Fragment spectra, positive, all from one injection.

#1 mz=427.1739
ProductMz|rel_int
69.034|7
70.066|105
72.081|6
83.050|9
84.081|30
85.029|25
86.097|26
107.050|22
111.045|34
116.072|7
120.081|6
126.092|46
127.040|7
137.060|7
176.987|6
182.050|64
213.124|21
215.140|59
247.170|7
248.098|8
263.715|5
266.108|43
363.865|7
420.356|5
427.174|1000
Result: By mass alone: 126.092 C7H12NO+, 111.045 C6H7O2+, 107.050 C7H7O+, 86.097 C5H12N+, 85.029 C4H5O2+, 84.081 C5H10N+, 83.050 C5H7O+, 69.034 C4H5O+. Formula: undetermined. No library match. Elutes at 8.5 min.

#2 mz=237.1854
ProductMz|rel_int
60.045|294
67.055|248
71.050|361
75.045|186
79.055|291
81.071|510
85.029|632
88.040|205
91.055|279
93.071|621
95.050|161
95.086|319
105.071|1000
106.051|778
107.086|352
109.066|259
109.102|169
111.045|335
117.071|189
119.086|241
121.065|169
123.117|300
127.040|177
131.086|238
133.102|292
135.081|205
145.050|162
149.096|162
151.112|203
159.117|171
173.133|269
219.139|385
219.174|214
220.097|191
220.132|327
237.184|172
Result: By mass alone: 111.045 C6H7O2+, 107.086 C8H11+, 105.071 C8H9+, 95.086 C7H11+, 93.071 C7H9+, 85.029 C4H5O2+, 81.071 C6H9+, 71.050 C4H7O+. Formula: undetermined. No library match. Elutes at 8.5 min.

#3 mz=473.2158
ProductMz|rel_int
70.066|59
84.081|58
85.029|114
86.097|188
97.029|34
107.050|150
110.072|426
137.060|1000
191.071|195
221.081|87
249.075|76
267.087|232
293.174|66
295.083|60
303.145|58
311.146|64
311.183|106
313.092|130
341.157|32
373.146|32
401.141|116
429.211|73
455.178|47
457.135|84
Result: By mass alone: 110.072 C5H8N3+, 107.050 C7H7O+, 86.097 C5H12N+, 85.029 C4H5O2+, 84.081 C5H10N+, 70.066 C4H8N+. Formula: undetermined. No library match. Elutes at 8.5 min.

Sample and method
Sample origin: Cyrtopodium glutiniferum
Mass spectrometer: Q Exactive Plus
Preparation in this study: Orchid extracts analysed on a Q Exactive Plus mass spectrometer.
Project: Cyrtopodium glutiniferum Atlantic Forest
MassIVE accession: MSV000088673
